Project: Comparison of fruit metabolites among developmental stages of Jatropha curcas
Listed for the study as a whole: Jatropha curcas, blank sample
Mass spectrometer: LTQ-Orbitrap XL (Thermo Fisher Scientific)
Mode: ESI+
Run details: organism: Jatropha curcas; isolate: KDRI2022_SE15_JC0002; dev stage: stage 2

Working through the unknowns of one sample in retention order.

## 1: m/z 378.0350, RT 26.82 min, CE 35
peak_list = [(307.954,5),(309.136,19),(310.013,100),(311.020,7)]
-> Reads as inorganic or metal-containing ion. A better scan would help confirm this.

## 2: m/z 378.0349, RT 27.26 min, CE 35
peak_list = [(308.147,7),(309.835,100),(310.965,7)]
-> Reads as inorganic or metal-containing ion. A better scan would help confirm this.

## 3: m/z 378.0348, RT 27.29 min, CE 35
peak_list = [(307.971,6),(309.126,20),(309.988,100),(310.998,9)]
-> Reads as inorganic or metal-containing ion. A better scan would help confirm this.

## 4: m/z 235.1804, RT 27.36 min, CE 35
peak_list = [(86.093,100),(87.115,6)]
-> Best ion formula, uncertain: C14H23N2O+. Some main peaks are unassigned, so the spectrum may be mixed.

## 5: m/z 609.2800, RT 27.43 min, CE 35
peak_list = [(195.078,18,"C9H11N2O3+"),(196.067,6),(236.143,10,"C17H18N+"),(237.188,3),(365.266,10),(366.229,13,"C20H32NO5+"),(368.128,10),(369.174,8),(397.221,66),(398.243,100),(435.415,5),(436.221,11),(437.281,11),(448.238,83),(449.227,85,"C23H33N2O7+"),(577.247,7),(578.275,41),(592.189,8),(593.297,3)]
-> Tentatively Reserpine, COC(=O)C1C2CC3c4[nH]c5cc(OC)ccc5c4CCN3CC2CC(OC(=O)c2cc(OC)c(OC)c(OC)c2)C1OC (C33H40N2O9, [M+H]+). A better scan would help confirm this.
Candidates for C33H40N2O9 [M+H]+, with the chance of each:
Reserpine, COC(=O)C1C2CC3c4[nH]c5cc(OC)ccc5c4CCN3CC2CC(OC(=O)c2cc(OC)c(OC)c(OC)c2)C1OC: 0.58
Methoserpidine, COC(=O)C1C2CC3c4[nH]c5ccc(OC)cc5c4CCN3CC2CC(OC(=O)c2cc(OC)c(OC)c(OC)c2)C1OC: 0.04
not listed: 0.38

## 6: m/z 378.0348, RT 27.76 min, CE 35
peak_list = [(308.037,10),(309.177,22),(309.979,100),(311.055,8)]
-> Reads as inorganic or metal-containing ion. A better scan would help confirm this.

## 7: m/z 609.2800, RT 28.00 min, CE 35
peak_list = [(195.083,17),(196.183,5),(224.172,4),(236.135,7),(365.368,12),(366.243,13,"C24H32NO2+"),(368.256,10,"C24H34NO2+"),(369.209,8),(397.217,73),(398.220,100),(435.235,4),(436.218,11),(437.244,11),(448.157,81,"C22H26NO9+"),(449.240,97),(577.353,10),(578.260,35),(592.308,5),(593.207,4)]
-> Tentatively Reserpine, COC(=O)C1C2CC3c4[nH]c5cc(OC)ccc5c4CCN3CC2CC(OC(=O)c2cc(OC)c(OC)c(OC)c2)C1OC (C33H40N2O9, [M+H]+). A better scan would help confirm this.
Candidates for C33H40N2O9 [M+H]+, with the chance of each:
Reserpine, COC(=O)C1C2CC3c4[nH]c5cc(OC)ccc5c4CCN3CC2CC(OC(=O)c2cc(OC)c(OC)c(OC)c2)C1OC: 0.52
Methoserpidine, COC(=O)C1C2CC3c4[nH]c5ccc(OC)cc5c4CCN3CC2CC(OC(=O)c2cc(OC)c(OC)c(OC)c2)C1OC: 0.06
not listed: 0.42

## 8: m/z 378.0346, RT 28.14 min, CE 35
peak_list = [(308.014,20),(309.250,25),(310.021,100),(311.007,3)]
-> Reads as inorganic or metal-containing ion. A better scan would help confirm this.

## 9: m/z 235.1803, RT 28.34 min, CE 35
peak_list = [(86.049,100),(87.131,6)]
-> Best ion formula, uncertain: C14H23N2O+.

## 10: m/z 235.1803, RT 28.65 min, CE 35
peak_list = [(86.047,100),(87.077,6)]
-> Best ion formula, uncertain: C14H23N2O+.

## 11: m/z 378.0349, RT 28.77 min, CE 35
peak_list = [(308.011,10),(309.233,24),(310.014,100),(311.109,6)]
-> Reads as inorganic or metal-containing ion. A better scan would help confirm this.

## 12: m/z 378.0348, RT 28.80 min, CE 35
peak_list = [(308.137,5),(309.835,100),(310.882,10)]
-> Reads as inorganic or metal-containing ion. A better scan would help confirm this.

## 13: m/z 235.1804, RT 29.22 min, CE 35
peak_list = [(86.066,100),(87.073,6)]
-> Best ion formula, uncertain: C14H23N2O+. Some main peaks are unassigned, so the spectrum may be mixed.

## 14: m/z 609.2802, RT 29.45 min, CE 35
peak_list = [(174.180,3),(195.058,19),(196.133,7,"C11H18NO2+"),(236.122,9),(237.196,4),(365.228,8),(366.217,14),(368.185,9,"C22H26NO4+"),(369.310,10),(397.233,75,"C20H33N2O6+"),(398.270,100,"C25H36NO3+"),(435.229,3),(436.215,11,"C26H30NO5+"),(437.172,13,"C24H25N2O6+"),(448.207,76),(449.197,99,"C27H29O6+"),(577.251,9,"C32H37N2O8+ (loss of CH4O)"),(578.274,37),(592.103,5),(593.238,4)]
-> [M+H]+ of C33H40N2O9; probably Reserpine, COC(=O)C1C2CC3c4[nH]c5cc(OC)ccc5c4CCN3CC2CC(OC(=O)c2cc(OC)c(OC)c(OC)c2)C1OC or a near isomer. A better scan would help confirm this.
Candidates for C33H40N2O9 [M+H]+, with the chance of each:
Reserpine, COC(=O)C1C2CC3c4[nH]c5cc(OC)ccc5c4CCN3CC2CC(OC(=O)c2cc(OC)c(OC)c(OC)c2)C1OC: 0.23
Methoserpidine, COC(=O)C1C2CC3c4[nH]c5ccc(OC)cc5c4CCN3CC2CC(OC(=O)c2cc(OC)c(OC)c(OC)c2)C1OC: 0.09
not listed: 0.68

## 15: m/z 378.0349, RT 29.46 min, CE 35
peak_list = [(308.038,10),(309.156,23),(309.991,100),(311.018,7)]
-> Reads as inorganic or metal-containing ion. A better scan would help confirm this.

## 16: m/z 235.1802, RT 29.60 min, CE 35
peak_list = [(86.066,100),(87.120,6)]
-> Best ion formula, uncertain: C14H23N2O+. A better scan would help confirm this. Some main peaks are unassigned, so the spectrum may be mixed.

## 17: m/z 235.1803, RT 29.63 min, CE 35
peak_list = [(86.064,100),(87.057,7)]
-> Best ion formula, uncertain: C14H23N2O+. A better scan would help confirm this. Some main peaks are unassigned, so the spectrum may be mixed.

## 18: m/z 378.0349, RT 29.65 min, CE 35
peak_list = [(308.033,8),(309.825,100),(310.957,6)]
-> Reads as inorganic or metal-containing ion. A better scan would help confirm this.

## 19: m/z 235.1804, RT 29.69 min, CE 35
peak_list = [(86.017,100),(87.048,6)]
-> Best ion formula, uncertain: C14H23N2O+. A better scan would help confirm this.

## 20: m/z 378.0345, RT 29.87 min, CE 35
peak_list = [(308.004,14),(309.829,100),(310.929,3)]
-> Reads as inorganic or metal-containing ion. A better scan would help confirm this.

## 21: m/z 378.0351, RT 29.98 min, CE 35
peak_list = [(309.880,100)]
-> Reads as inorganic or metal-containing ion. A better scan would help confirm this.

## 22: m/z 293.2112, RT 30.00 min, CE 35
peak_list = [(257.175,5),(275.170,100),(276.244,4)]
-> The ion is C18H29O3+. A better scan would help confirm this. Some main peaks are unassigned, so the spectrum may be mixed.
